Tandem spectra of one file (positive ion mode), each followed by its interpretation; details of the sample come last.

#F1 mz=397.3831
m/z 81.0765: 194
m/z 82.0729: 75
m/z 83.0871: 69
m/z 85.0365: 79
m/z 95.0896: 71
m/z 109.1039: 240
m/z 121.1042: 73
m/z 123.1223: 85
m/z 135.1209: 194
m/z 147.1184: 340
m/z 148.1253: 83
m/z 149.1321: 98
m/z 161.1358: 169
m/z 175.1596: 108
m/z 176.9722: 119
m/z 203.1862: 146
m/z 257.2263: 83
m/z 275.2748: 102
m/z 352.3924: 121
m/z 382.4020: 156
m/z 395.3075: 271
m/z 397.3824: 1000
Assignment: Ion formula probably C29H49+. Some main peaks are unassigned, so the spectrum may be mixed. It comes off at 8.2 min.

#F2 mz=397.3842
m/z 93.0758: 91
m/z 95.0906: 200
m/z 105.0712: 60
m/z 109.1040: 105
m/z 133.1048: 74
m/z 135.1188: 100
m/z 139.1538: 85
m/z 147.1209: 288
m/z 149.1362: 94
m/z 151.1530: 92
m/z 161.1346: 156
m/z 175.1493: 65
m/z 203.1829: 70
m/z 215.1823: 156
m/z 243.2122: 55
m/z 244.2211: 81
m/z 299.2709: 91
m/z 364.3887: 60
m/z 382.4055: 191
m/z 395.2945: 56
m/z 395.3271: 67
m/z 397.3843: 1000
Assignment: Ion formula probably C29H49+. It comes off at 8.2 min.

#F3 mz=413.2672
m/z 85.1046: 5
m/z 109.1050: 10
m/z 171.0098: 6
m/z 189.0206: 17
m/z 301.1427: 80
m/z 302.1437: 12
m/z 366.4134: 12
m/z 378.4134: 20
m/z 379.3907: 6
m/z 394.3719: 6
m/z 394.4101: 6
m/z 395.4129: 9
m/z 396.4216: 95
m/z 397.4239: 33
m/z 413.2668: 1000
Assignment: Ion formula C24H38NaO4+; adduct and structure open. It comes off at 8.2 min.

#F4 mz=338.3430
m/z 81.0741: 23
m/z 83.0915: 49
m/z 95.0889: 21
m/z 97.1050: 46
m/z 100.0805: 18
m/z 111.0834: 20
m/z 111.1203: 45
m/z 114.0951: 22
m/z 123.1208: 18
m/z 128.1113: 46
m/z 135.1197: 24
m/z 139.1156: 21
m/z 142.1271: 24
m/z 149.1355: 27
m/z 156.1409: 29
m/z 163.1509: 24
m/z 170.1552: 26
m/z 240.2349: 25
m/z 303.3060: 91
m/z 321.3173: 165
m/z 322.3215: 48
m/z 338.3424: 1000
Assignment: Ion formula C22H44NO+; adduct and structure open. This scan alone may not settle the call. It comes off at 8.2 min.

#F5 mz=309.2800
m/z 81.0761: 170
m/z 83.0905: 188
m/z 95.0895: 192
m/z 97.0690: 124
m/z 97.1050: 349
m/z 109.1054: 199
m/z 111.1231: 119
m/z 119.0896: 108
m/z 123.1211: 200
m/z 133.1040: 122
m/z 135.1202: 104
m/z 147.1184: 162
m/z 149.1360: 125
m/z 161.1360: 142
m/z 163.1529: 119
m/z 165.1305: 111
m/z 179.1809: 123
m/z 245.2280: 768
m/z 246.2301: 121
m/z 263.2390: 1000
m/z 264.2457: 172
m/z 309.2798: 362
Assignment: [M+H]+ of FA 18:2 ethyl ester, C20H36O2. It comes off at 8.2 min.

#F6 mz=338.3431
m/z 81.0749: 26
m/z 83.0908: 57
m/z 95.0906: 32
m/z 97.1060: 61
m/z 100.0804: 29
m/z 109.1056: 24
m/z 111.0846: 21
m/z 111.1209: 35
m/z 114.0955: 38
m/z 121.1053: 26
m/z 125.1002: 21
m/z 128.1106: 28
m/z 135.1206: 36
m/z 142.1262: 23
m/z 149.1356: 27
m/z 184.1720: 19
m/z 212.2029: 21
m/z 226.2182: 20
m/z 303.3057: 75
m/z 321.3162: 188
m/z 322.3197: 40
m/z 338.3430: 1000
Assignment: Ion formula C22H44NO+; adduct and structure open. This scan alone may not settle the call. It comes off at 8.3 min.

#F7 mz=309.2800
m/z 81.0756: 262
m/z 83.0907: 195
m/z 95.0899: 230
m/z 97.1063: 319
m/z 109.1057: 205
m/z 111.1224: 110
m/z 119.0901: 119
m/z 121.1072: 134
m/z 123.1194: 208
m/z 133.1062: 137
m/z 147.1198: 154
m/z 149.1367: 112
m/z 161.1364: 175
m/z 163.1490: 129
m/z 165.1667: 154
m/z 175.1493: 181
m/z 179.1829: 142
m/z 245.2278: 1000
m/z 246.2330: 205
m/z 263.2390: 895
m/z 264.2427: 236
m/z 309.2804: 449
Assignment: Ion formula C20H37O2+; adduct and structure open. This scan alone may not settle the call. It comes off at 8.3 min.

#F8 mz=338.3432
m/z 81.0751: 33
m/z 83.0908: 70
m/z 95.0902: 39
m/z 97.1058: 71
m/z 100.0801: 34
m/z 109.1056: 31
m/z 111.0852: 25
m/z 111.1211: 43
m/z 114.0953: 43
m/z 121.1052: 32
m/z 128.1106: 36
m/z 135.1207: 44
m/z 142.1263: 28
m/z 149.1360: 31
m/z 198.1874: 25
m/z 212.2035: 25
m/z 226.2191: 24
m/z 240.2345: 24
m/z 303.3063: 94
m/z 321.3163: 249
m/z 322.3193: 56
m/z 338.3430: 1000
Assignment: Ion formula C22H44NO+; adduct and structure open. This scan alone may not settle the call. It comes off at 8.3 min.

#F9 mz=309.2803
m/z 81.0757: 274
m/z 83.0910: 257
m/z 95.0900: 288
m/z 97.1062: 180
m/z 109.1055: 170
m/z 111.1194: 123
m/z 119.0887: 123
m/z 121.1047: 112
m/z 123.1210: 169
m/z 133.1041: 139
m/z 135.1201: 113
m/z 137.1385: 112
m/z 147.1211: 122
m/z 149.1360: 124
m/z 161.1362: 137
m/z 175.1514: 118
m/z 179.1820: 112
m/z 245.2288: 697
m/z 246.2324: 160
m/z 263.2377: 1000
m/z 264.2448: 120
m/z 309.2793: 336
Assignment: Ion formula C20H37O2+; adduct and structure open. This scan alone may not settle the call. Some main peaks are unassigned, so the spectrum may be mixed. It comes off at 8.3 min.

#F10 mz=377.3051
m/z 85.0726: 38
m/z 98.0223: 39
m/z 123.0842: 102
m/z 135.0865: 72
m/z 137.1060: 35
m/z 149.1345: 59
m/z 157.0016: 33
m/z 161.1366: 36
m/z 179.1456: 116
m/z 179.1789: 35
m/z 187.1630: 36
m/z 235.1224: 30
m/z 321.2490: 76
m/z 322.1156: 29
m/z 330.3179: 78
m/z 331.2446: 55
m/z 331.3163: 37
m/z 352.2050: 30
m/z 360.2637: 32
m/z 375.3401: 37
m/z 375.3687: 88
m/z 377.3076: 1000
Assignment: Ion formula probably C24H41O3+. This scan alone may not settle the call. It comes off at 8.3 min.

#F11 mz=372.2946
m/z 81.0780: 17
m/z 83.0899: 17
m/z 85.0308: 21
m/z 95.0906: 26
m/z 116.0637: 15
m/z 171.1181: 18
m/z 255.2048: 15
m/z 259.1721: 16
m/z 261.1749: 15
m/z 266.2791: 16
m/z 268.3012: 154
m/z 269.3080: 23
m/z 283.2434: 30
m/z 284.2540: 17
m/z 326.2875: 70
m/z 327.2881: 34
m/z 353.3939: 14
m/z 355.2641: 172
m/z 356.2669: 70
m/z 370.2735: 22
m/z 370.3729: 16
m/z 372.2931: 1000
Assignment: Ion formula probably C21H42NO2S+. This scan alone may not settle the call. Estimated probability 0.77. It comes off at 8.3 min.
Fragment ions: m/z 171.1181 C13H15+; m/z 259.1721 C14H27O2S+; m/z 268.3012 C18H38N+; m/z 326.2875 C20H40NS+ loss of CH2O2; m/z 372.2931 C21H42NO2S+ precursor

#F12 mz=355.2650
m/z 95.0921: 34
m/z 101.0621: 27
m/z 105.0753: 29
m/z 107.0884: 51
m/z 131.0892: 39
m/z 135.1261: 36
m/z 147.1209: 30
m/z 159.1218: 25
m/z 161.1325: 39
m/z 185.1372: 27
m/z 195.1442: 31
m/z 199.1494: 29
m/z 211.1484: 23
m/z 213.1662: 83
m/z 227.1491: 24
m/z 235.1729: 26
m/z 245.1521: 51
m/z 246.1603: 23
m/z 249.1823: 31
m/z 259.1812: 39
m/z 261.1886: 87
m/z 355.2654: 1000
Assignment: Ion formula probably C24H35O2+. It comes off at 8.3 min.

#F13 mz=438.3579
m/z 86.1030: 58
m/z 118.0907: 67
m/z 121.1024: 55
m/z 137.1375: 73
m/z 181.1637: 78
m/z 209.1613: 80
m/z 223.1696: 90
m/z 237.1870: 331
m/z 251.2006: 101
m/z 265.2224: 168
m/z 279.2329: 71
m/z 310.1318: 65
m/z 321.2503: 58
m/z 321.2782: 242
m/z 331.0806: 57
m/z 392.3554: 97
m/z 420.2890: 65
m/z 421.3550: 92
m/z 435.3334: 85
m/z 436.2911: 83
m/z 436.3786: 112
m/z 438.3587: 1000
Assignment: Ion formula probably C26H48NO4+. It comes off at 8.4 min.

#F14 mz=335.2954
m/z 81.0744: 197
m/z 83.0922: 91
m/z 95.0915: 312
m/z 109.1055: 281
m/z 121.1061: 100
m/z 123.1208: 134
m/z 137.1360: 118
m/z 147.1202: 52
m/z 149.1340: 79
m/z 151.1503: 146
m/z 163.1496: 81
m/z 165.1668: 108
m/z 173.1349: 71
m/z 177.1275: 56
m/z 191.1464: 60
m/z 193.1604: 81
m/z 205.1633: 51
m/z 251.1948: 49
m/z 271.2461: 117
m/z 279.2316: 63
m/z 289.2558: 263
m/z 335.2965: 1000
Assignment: Ion formula probably C22H39O2+. It comes off at 8.4 min.

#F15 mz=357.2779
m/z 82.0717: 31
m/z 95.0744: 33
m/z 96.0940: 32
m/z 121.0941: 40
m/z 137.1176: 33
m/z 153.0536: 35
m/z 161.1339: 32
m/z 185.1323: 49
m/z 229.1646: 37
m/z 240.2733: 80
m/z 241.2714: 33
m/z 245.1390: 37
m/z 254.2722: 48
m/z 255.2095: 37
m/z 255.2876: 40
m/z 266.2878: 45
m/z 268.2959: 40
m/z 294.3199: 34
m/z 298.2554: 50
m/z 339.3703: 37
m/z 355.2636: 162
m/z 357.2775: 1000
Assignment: Ion formula probably C24H37O2+. This scan alone may not settle the call. It comes off at 8.4 min.

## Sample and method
Organism: Homo sapiens
Acquired on: impact
Method: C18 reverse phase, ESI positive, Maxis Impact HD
Extract: ethanol-water (9:1)
Material: feces
Clinical group: healthy
Time: day 2
Data set: Malawi Legume Study
